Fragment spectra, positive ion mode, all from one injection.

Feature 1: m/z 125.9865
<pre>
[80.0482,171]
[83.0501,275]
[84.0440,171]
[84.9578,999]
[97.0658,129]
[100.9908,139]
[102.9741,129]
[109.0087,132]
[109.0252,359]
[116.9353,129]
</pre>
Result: Reads as inorganic or metal-containing ion. A better scan would help confirm this. Retention 1.7 min.

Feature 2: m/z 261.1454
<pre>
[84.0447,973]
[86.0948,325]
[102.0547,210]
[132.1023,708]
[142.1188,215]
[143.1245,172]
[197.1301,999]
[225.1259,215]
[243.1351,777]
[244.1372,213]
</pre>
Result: Losses from the precursor: H2O to 243.1351, C5H7NO3 to 132.1023. Ion C11H21N2O5+, likely [M+H]+ of C11H20N2O5; structure open. Likely class: Carboxylic acids and derivatives. A better scan would help confirm this. Retention 1.7 min.

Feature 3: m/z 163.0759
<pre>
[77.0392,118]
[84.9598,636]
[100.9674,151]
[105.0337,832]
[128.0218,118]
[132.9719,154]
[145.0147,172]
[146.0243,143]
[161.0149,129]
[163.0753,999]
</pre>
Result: Assigned ions: 105.0337 C7H5O+, 77.0392 C6H5+. Ion C10H11O2+, likely [M+H]+ of C10H10O2; structure open. Much of the strong signal is not assigned to this ion. Retention 1.6 min.

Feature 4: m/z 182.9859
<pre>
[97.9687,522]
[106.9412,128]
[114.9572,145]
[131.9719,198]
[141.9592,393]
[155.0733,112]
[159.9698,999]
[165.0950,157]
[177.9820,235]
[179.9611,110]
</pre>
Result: Reads as inorganic or metal-containing ion. Retention 1.7 min.

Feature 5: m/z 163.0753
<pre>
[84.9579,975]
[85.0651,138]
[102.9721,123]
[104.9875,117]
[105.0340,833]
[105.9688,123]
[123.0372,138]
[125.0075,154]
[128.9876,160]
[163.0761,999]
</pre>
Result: Ion formula C10H11O2+; adduct and structure open. Retention 1.6 min.

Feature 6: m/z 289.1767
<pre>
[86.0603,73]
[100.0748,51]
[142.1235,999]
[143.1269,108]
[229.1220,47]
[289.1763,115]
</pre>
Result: Small ions: 142.1235 C8H16NO+, 86.0603 C4H8NO+. Candidate ion formulas, none certain: C13H25N2O5+ 0.31. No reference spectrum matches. Retention 1.6 min.

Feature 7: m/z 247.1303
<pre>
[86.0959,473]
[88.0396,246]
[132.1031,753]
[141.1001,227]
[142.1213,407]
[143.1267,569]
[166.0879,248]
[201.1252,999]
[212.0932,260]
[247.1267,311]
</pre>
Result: Losses from the precursor: H2O + NH3 to 212.0932, CH2O2 to 201.1252. Fragments: 212.0932 C10H14NO4+, 86.0959 C5H12N+. Ion C10H19N2O5+, likely [M+H]+ of C10H18N2O5; structure open. Retention 1.5 min.

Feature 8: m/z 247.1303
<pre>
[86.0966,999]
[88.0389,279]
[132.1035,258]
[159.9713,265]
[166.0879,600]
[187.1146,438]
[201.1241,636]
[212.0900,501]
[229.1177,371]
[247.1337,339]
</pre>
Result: Losses from the precursor: CH2O2 to 201.1241. Ion C10H19N2O5+, likely [M+H]+ of C10H18N2O5; structure open. Retention 1.6 min.

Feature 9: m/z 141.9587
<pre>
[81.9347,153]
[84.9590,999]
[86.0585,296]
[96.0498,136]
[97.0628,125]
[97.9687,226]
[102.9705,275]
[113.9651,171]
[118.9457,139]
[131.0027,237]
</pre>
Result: Losses from the precursor: CO2 to 97.9687. Formula: undetermined. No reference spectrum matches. Retention 1.6 min.

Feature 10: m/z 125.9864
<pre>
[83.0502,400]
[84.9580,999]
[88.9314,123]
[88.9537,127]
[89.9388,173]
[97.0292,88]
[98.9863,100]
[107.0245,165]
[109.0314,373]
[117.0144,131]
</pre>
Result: Reads as inorganic or metal-containing ion. A better scan would help confirm this. Retention 1.5 min.

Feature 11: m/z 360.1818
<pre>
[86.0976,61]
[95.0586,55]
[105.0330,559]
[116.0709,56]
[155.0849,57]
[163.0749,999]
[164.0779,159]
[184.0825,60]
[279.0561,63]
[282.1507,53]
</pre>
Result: Ion formula C20H26NO5+; adduct and structure open. A better scan would help confirm this. Retention 1.6 min.

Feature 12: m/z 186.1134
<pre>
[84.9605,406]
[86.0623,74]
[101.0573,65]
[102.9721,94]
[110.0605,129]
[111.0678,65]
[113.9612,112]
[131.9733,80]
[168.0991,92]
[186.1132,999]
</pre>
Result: Ion C9H16NO3+, likely [M+H]+ of C9H15NO3; structure open. Retention 1.7 min.

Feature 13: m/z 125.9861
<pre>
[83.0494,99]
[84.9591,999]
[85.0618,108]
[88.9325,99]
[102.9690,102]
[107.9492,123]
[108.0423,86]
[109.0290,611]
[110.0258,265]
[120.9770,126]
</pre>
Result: Reads as inorganic or metal-containing ion. Retention 1.7 min.

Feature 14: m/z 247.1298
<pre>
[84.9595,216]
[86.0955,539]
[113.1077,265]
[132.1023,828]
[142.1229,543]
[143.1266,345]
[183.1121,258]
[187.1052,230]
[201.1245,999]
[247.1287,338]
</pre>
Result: Losses from the precursor: CH2O2 to 201.1245, CH2O2 + H2O to 183.1121. Fragment formulas: 201.1245 C9H17N2O3+, 183.1121 C9H15N2O2+, 142.1229 C8H16NO+, 132.1023 C6H14NO2+, 113.1077 C6H13N2+, 86.0955 C5H12N+. Tentatively aspartylleucine, CC(C)CC(NC(=O)C(N)CC(=O)O)C(=O)O or a related isomer (C10H18N2O5, [M+H]+). Retention 1.4 min.

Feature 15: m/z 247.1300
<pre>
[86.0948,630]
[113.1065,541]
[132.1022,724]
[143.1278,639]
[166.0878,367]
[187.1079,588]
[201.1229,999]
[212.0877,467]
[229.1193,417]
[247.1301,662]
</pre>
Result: Losses from the precursor: H2O to 229.1193, CH2O2 to 201.1229, C2H4O2 to 187.1079. Fragment formulas: 229.1193 C10H17N2O4+, 201.1229 C9H17N2O3+, 187.1079 C8H15N2O3+, 132.1022 C6H14NO2+, 113.1065 C6H13N2+. Ion C10H19N2O5+, likely [M+H]+ of C10H18N2O5; structure open. Retention 1.4 min.

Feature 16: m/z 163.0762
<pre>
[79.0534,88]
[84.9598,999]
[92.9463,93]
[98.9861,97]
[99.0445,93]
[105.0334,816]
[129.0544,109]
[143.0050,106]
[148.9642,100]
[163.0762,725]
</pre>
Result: Main product ions: 105.0334 C7H5O+, 99.0445 C5H7O2+, 79.0534 C6H7+. Ion formula C10H11O2+; adduct and structure open. Retention 1.4 min.

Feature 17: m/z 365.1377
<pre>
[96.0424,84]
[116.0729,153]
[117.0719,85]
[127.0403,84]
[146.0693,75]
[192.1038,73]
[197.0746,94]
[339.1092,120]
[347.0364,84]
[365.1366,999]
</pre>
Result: Ion formula probably C20H22NaO5+. A better scan would help confirm this. Retention 1.7 min.

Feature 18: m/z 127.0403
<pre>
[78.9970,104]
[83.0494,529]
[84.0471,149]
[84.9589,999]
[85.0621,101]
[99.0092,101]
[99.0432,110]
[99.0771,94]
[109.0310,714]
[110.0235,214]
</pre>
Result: Losses from the precursor: C2H4 to 99.0092, CO2 to 83.0494. Small ions: 83.0494 C5H7O+. Formula: undetermined. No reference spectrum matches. Retention 1.5 min.

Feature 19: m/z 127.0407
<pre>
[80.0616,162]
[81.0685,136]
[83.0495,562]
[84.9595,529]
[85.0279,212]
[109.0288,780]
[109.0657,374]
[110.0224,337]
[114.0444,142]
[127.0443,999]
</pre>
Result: Reads as inorganic or metal-containing ion. A better scan would help confirm this. Retention 1.6 min.

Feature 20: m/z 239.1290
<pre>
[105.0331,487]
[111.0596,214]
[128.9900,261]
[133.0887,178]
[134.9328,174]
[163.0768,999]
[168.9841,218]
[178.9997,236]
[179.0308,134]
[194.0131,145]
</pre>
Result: Ion formula C13H19O4+; adduct and structure open. A better scan would help confirm this. Much of the strong signal is not assigned to this ion. Retention 1.6 min.

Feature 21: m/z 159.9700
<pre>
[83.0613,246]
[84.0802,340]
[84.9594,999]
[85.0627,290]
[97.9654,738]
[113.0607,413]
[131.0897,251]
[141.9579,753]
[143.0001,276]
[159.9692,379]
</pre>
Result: Losses from the precursor: H2O to 141.9579. Ion formula probably C4H2NO4S+. A better scan would help confirm this. Much of the strong signal is not assigned to this ion. Retention 1.6 min.

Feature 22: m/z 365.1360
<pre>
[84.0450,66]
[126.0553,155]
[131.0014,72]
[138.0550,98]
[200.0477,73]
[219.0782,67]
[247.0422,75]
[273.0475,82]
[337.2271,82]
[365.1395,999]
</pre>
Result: Losses from the precursor: C6H10O4 to 219.0782. Small ions: 126.0553 C6H8NO2+, 84.0450 C4H6NO+. Formula: undetermined. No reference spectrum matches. Retention 1.7 min.

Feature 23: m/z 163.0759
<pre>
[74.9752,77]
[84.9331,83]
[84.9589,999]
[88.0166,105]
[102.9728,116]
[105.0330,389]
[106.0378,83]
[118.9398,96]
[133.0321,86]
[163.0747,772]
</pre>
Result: Ion formula C10H11O2+; adduct and structure open. Retention 1.4 min.

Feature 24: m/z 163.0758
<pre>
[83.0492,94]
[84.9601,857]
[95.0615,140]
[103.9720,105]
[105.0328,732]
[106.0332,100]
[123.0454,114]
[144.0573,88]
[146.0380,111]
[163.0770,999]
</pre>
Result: Fragments: 105.0328 C7H5O+, 83.0492 C5H7O+. Ion formula C10H11O2+; adduct and structure open. Retention 1.5 min.

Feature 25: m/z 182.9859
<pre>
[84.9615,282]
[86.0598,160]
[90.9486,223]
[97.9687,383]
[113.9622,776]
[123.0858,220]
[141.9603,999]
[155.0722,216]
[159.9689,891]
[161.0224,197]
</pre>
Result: Reads as inorganic or metal-containing ion. A better scan would help confirm this. Retention 1.5 min.

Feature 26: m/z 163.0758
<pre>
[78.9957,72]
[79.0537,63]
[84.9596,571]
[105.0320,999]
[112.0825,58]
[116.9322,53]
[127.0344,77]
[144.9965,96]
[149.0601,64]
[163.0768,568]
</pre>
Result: Assigned ions: 149.0601 C9H9O2+, 79.0537 C6H7+. Ion C10H11O2+, likely [M+H]+ of C10H10O2; structure open. Much of the strong signal is not assigned to this ion. Retention 1.5 min.

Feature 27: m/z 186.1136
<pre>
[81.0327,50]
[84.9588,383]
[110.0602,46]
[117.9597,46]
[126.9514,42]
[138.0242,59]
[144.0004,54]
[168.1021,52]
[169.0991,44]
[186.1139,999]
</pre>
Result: Losses from the precursor: H2O to 168.1021. Fragment formulas: 168.1021 C9H14NO2+, 110.0602 C6H8NO+, 81.0327 C5H5O+. Ion formula probably C9H16NO3+. Retention 1.7 min.

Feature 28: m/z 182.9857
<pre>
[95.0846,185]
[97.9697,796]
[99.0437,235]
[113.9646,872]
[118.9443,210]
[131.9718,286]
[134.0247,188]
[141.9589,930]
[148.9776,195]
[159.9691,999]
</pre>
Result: Reads as inorganic or metal-containing ion. Retention 1.5 min.

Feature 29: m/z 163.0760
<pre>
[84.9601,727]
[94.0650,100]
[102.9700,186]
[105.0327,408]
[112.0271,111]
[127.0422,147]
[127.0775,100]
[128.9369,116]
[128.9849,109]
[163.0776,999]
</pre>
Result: Formula: undetermined. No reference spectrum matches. Retention 1.6 min.

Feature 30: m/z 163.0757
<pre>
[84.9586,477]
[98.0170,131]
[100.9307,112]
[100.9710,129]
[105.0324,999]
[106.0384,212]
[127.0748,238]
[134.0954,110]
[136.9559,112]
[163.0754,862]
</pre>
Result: Ion formula probably C10H11O2+. Retention 1.6 min.

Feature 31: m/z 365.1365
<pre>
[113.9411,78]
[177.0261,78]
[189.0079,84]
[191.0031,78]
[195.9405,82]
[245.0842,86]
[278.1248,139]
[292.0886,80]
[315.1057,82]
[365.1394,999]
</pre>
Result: Formula: undetermined. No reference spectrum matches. Retention 1.5 min.

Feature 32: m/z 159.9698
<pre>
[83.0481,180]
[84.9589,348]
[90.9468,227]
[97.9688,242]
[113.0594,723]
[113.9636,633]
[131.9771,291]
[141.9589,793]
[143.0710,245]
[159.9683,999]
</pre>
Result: Losses from the precursor: H2O to 141.9589, CH2O2 to 113.9636. Formula: undetermined. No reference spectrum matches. Retention 1.4 min.

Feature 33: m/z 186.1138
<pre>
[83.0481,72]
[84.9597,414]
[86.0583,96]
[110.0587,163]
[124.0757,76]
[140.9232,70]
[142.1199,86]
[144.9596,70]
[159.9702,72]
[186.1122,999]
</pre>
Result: Ion formula C9H16NO3+; adduct and structure open. A better scan would help confirm this. Retention 1.6 min.

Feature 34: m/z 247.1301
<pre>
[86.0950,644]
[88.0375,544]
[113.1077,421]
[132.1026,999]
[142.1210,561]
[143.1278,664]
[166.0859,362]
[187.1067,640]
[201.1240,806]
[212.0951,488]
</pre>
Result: Losses from the precursor: CH2O2 to 201.1240. Main product ions: 201.1240 C9H17N2O3+, 132.1026 C6H14NO2+. [M+H]+ of C10H18N2O5; probably aspartylleucine, CC(C)CC(NC(=O)C(N)CC(=O)O)C(=O)O or a near isomer. Retention 1.4 min.

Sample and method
Species: Homo sapiens
Instrument: maXis
Preparation in this study: Stool extracted with 90% ethanol, diluted 2x, injected in 50% methanol; C18 reversed-phase UHPLC, Bruker maXis Impact QTOF, positive mode LC-MS/MS.
Study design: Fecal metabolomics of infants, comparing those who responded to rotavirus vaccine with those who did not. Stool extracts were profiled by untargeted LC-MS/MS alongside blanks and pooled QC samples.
Material: stool
Treatment: antibiotic use: <6 months
Clinical group: rotavirus vaccine responder
Extract: 90% ethanol
Cesarean delivery: No
Study: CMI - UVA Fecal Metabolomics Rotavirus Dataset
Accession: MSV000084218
